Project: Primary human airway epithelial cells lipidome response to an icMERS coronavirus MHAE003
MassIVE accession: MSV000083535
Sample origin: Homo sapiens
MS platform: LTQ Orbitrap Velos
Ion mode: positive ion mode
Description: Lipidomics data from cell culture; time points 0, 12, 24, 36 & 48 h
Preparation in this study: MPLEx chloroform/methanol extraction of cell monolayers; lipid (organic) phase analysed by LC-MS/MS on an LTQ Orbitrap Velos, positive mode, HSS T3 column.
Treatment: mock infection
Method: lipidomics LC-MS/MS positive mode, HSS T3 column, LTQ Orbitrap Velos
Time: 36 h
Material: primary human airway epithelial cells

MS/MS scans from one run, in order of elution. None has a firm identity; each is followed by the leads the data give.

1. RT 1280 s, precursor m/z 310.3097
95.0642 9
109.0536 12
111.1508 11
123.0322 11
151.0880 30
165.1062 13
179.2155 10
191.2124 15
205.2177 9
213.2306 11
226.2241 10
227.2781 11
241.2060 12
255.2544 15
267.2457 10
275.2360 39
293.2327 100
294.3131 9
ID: Tentative composition C20H40NO+. A better scan would help confirm this. Some main peaks are unassigned, so the spectrum may be mixed.

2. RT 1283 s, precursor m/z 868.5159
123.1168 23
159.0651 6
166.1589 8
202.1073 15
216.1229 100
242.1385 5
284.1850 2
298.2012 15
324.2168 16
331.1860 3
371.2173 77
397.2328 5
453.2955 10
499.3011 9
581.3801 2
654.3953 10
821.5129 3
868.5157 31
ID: Fragments with one fitting formula: 166.1589 C11H20N+, 123.1168 C9H15+.

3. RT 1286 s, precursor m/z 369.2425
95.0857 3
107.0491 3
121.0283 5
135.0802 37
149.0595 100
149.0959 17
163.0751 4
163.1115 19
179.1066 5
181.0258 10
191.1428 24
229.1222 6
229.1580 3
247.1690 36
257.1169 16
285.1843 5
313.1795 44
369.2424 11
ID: Neutral losses: C4H8 to 313.1795. Ion C24H33O3+, likely [M+H]+ of C24H32O3; structure open. (p = 0.89)

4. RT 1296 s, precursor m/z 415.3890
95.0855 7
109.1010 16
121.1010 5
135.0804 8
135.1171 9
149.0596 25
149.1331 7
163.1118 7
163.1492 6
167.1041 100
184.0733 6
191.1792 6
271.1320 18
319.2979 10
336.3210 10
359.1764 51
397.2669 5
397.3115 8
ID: Fragments with one fitting formula: 149.1331 C11H17+, 135.1171 C10H15+, 121.1010 C9H13+, 109.1010 C8H13+, 95.0855 C7H11+.

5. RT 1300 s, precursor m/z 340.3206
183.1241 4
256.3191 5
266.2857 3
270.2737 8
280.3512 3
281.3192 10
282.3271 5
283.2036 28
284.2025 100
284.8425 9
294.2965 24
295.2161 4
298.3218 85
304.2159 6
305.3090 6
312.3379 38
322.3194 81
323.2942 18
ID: Neutral losses: NH3 to 323.2942. Tentative composition C21H42NO2+. Some main peaks are unassigned, so the spectrum may be mixed.

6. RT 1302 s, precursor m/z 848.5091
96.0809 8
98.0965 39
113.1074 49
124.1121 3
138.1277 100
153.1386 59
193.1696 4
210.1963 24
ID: Fragments with one fitting formula: 153.1386 C9H17N2+, 138.1277 C9H16N+, 113.1074 C6H13N2+, 98.0965 C6H12N+, 96.0809 C6H10N+.

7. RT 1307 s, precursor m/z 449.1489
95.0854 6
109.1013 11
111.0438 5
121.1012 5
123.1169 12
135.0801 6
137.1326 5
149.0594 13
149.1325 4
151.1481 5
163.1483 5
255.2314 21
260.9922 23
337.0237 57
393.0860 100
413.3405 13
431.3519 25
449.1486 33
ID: Neutral losses: C4H8 to 393.0860. Tentative composition C19H31O8P2+. A better scan would help confirm this. (p = 0.66).
Structure candidates for C19H30O8P2 [M+H]+, most likely first: 0.32 CC(C)(C)c1ccc(OP2(=O)OCC3(COP(=O)(O)OC3)CO2)c(C(C)(C)C)c1; 0.68 something else

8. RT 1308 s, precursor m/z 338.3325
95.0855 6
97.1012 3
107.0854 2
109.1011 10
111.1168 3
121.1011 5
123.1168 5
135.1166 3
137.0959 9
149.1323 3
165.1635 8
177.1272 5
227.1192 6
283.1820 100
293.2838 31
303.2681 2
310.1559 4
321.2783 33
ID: Fragments with one fitting formula: 123.1168 C9H15+, 121.1011 C9H13+, 109.1011 C8H13+, 95.0855 C7H11+.

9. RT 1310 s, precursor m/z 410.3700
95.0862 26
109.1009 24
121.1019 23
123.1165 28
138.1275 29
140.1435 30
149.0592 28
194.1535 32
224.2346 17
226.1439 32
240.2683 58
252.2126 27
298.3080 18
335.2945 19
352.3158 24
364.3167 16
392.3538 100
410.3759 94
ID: Fragments with one fitting formula: 140.1435 C9H18N+, 138.1275 C9H16N+, 123.1165 C9H15+, 109.1009 C8H13+, 95.0862 C7H11+.

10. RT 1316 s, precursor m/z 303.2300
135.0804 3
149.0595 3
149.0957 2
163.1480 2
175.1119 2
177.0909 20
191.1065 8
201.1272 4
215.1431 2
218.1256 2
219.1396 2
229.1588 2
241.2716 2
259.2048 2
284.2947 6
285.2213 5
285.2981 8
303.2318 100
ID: Tentative composition C20H31O2+. (p = 0.80)

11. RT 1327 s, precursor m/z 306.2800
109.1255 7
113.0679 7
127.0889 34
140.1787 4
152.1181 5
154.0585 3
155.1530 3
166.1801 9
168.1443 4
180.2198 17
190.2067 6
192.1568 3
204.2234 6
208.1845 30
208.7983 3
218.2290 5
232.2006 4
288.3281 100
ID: Composition C20H36NO+; not identified further. A better scan would help confirm this. Some main peaks are unassigned, so the spectrum may be mixed.

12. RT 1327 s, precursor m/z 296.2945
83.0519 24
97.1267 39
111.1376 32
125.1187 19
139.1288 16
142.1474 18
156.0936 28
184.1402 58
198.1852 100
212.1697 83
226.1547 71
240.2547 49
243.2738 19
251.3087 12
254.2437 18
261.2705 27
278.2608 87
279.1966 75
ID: Tentative composition C19H38NO+. Some main peaks are unassigned, so the spectrum may be mixed.

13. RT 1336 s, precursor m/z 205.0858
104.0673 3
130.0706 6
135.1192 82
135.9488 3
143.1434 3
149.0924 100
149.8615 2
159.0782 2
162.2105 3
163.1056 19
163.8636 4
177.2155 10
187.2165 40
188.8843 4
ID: Composition C12H13O3+; not identified further. A better scan would help confirm this. Some main peaks are unassigned, so the spectrum may be mixed.

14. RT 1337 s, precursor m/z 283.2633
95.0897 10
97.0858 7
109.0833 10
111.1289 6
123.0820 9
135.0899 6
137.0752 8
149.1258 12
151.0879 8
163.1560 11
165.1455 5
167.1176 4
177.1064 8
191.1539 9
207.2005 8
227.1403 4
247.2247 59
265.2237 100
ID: Tentative composition C18H35O2+. Some main peaks are unassigned, so the spectrum may be mixed.

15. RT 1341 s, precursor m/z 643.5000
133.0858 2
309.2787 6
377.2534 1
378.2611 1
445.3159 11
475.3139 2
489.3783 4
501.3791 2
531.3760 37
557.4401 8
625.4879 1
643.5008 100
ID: Likely inorganic or metal-containing ion. A better scan would help confirm this. (p = 0.78)
